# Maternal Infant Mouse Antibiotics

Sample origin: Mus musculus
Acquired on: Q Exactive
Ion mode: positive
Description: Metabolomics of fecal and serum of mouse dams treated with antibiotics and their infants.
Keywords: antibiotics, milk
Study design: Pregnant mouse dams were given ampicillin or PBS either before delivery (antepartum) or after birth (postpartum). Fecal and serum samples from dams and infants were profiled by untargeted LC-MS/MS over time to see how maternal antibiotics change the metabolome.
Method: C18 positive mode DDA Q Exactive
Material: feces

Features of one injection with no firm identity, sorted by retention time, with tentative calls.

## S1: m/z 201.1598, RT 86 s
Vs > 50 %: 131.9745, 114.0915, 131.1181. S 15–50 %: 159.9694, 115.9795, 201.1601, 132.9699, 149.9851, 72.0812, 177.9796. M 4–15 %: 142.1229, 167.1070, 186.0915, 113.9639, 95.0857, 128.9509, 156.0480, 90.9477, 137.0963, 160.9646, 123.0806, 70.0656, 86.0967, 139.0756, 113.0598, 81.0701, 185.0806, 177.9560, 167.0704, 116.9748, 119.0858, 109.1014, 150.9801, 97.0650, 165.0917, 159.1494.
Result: Fragments: 142.1229 C8H16NO+, 131.1181 C6H15N2O+, 114.0915 C6H12NO+, 72.0812 C4H10N+. Likely formula C10H20N2O2 ([M+H]+, ion C10H21N2O2+). Much of the strong signal is not assigned to this ion.

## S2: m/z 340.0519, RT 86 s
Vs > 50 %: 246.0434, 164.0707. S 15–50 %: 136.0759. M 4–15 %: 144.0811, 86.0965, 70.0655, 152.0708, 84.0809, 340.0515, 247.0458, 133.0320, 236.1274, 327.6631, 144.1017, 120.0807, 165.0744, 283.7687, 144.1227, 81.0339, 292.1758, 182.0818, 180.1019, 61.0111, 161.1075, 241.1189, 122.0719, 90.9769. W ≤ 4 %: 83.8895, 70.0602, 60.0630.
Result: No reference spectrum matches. Tentative formulas, best first: C14H15ClN3O3S+ (75% of fragment height); C11H18NO7S2+ (79% of fragment height); C13H15N3O4PS+ (82% of fragment height). Small ions: 136.0759 C8H10NO+, 120.0807 C8H10N+, 86.0965 C5H12N+, 84.0809 C5H10N+, 70.0655 C4H8N+.

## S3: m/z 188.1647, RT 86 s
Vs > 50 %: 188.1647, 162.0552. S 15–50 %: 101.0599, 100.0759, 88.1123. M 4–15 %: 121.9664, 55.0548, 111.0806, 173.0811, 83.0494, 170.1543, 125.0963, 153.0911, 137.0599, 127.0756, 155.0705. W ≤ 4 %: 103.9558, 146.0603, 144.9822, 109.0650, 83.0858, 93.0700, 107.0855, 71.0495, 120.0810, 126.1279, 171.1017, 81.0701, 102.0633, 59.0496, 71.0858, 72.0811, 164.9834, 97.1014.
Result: Main product ions: 101.0599 C5H9O2+, 100.0759 C5H10NO+, 88.1123 C5H14N+, 55.0548 C4H7+. Likely formula C10H21NO2 ([M+H]+, ion C10H22NO2+).

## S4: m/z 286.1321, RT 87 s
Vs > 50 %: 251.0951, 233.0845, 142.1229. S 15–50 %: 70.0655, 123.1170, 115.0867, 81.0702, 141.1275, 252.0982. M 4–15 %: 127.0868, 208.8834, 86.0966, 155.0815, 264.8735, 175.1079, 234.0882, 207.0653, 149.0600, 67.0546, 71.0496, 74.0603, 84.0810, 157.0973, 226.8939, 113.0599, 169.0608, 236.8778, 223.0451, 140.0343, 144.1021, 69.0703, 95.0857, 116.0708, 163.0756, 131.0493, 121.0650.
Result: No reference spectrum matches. Tentative formulas, best first: C13H21ClN3O2+ (79% of fragment height). Mass differences fit H2O + NH3 to 251.0951. Small ions: 142.1229 C8H16NO+, 123.1170 C9H15+, 115.0867 C5H11N2O+, 81.0702 C6H9+, 70.0655 C4H8N+.

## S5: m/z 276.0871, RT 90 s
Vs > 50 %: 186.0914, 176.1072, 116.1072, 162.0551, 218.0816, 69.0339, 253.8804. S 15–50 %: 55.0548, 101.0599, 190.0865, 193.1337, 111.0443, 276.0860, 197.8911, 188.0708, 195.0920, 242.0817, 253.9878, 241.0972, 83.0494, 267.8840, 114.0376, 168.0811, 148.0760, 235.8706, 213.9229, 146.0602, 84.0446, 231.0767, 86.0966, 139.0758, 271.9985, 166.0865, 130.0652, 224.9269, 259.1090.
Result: Fragments: 186.0914 C12H12NO+, 176.1072 C11H14NO+. Ion formula probably C14H14NO5+. Confidence 0.53.

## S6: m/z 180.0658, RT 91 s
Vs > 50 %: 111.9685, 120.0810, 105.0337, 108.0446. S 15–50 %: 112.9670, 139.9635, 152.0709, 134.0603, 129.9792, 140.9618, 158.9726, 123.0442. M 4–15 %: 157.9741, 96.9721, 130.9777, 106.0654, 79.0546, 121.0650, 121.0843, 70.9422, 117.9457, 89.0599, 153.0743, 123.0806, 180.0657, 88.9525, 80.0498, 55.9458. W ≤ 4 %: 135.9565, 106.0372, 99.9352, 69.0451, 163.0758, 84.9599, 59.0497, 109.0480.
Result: Composition C9H10NO3+; not identified further. Confidence 0.98.
Chance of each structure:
2-[2-formyl-5-(hydroxymethyl)pyrrol-1-yl]propanoic acid, CC(C(=O)O)n1c(C=O)ccc1CO as [M+H-H2O]+ (in silico), p=9%
CC1C(=O)OCc2ccc(C=O)n21 as [M+H]+, p=8%
none of these, p=83%

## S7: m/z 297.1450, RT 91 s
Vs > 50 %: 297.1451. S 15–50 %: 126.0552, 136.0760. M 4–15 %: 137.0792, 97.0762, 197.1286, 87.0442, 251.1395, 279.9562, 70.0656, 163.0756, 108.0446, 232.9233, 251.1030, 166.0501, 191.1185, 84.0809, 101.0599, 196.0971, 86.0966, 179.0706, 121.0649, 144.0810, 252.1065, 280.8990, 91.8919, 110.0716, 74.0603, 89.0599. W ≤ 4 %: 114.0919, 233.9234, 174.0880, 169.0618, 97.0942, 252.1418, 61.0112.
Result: Likely formula C14H20N2O5 ([M+H]+, ion C14H21N2O5+). This scan alone may not settle the call. Confidence 0.77.

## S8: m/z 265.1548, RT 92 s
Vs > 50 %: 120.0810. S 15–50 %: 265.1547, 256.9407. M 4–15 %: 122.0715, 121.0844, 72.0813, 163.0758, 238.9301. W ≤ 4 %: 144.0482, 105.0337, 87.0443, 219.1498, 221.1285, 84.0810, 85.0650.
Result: Assigned ions: 163.0758 C10H11O2+, 120.0810 C8H10N+, 72.0813 C4H10N+. Likely Phenylalanylvaline, CC(C)C(NC(=O)C(N)Cc1ccccc1)C(=O)O or a close isomer (C14H20N2O3, [M+H]+). Likely class: Carboxylic acids and derivatives. Confidence 0.85.
Chance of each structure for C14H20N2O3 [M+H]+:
Phenylalanylvaline, CC(C)C(NC(=O)C(N)Cc1ccccc1)C(=O)O, p=85%
none of these, p=15%
